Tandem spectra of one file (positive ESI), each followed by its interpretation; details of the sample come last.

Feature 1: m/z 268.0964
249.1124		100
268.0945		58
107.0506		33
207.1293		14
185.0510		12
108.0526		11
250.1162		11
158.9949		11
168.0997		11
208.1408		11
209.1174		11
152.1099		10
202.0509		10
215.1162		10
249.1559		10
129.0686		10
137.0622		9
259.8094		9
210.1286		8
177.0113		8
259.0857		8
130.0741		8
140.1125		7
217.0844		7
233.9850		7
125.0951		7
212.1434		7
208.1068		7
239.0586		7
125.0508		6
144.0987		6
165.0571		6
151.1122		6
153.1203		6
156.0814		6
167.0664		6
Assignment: Best ion formula, uncertain: C16H14NO3+. A better scan would help confirm this. Observed at 3.0 min.

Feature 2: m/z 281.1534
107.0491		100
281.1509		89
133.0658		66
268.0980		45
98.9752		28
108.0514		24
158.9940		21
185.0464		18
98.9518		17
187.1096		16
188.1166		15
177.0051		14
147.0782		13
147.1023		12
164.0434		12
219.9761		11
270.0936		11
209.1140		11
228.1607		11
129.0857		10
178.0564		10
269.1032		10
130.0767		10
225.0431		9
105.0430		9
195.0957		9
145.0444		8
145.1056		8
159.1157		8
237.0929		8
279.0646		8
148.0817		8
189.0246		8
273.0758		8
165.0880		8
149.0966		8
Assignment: By mass alone: 159.1157 C12H15+, 149.0966 C10H13O+, 107.0491 C7H7O+. Observed at 3.0 min.

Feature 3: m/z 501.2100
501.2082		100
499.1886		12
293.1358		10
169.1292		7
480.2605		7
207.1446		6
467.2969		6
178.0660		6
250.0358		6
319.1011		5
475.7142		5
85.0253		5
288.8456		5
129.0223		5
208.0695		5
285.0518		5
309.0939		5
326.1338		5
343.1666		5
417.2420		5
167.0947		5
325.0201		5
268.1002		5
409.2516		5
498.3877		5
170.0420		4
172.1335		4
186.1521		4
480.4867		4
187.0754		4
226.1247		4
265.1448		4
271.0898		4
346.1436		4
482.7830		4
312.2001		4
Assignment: Best ion formula, uncertain: C25H34NaO9+. A better scan would help confirm this. Observed at 3.0 min.

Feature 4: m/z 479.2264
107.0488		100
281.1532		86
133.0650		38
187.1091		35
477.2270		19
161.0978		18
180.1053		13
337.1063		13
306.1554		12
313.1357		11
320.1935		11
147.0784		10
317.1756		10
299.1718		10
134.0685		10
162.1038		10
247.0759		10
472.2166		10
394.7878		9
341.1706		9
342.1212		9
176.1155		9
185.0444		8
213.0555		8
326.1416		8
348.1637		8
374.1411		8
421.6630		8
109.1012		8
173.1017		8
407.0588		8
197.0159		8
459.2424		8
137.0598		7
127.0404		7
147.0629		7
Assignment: Ion C25H35O9+, likely [M+H]+ of C25H34O9; structure open. A better scan would help confirm this. Observed at 3.0 min.
Candidates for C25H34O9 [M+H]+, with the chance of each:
- OCC1OC(OC(CCc2ccc(O)cc2)CC(O)CCc2ccc(O)cc2)C(O)C(O)C1O, p=0.31
- OCC1OC(OC(CCc2ccc(O)cc2)C(O)CCCc2ccc(O)cc2)C(O)C(O)C1O, p=0.04
- OCC1OC(OC(CCCCc2ccc(O)c(O)c2)CCc2ccc(O)cc2)C(O)C(O)C1O, p=0.03
- other, p=0.62
Peak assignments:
- 107.0488 C7H7O+
- 109.1012 C8H13+
- 133.0650 C9H9O+
- 137.0598 C8H9O2+
- 185.0444 C8H9O5+
- 213.0555 C13H9O3+
- 247.0759 C17H11O2+
- 281.1532 C19H21O2+ loss of C6H14O7
- 317.1756 C19H25O4+ loss of C6H10O5

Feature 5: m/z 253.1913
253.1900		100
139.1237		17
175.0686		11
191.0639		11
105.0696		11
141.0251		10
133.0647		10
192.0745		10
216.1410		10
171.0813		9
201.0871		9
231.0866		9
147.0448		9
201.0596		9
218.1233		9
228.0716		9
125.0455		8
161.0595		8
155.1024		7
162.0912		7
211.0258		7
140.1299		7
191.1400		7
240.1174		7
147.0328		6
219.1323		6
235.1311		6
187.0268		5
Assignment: Best ion formula, uncertain: C14H25N2O2+. A better scan would help confirm this. Observed at 3.0 min.

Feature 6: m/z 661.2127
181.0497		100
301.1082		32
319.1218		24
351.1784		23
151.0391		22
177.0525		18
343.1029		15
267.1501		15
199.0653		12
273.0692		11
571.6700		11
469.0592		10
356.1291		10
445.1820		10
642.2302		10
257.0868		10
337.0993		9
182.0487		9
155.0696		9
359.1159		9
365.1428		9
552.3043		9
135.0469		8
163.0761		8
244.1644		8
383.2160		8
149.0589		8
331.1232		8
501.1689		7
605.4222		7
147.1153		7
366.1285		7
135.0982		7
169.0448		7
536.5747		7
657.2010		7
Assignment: Best ion formula, uncertain: C32H37O15+. Observed at 3.0 min.
Peak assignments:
- 149.0589 C9H9O2+
- 151.0391 C8H7O3+
- 155.0696 C8H11O3+
- 181.0497 C9H9O4+
- 257.0868 C8H17O9+
- 301.1082 C17H17O5+
- 319.1218 C10H23O11+
- 331.1232 C11H23O11+
- 343.1029 C15H19O9+
- 351.1784 C19H27O6+
- 359.1159 C12H23O12+
- 365.1428 C15H25O10+
- 469.0592 C19H17O14+ loss of C13H20O

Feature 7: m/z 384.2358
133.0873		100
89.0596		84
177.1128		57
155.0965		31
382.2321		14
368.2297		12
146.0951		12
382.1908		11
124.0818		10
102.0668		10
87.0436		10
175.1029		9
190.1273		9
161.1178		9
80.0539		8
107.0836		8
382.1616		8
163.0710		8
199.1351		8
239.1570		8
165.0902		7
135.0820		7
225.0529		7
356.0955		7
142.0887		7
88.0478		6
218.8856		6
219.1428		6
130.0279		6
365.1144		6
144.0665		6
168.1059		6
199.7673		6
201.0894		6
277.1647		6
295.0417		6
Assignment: Best ion formula, uncertain: C20H34NO6+. A better scan would help confirm this. Observed at 3.1 min.

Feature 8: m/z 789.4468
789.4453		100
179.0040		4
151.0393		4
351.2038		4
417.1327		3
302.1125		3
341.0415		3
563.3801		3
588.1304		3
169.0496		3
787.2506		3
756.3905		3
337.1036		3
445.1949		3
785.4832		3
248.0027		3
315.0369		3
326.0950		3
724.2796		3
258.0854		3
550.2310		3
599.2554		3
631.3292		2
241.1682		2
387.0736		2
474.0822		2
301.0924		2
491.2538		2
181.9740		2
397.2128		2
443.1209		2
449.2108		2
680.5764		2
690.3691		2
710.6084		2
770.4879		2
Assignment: Best ion formula, uncertain: C34H70NaO18+. This ion alone may not settle the call. Observed at 3.1 min.

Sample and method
Organism: Homo sapiens
Mass spectrometer: maXis
Sample: material: feces
Dataset: Danone fermentation study
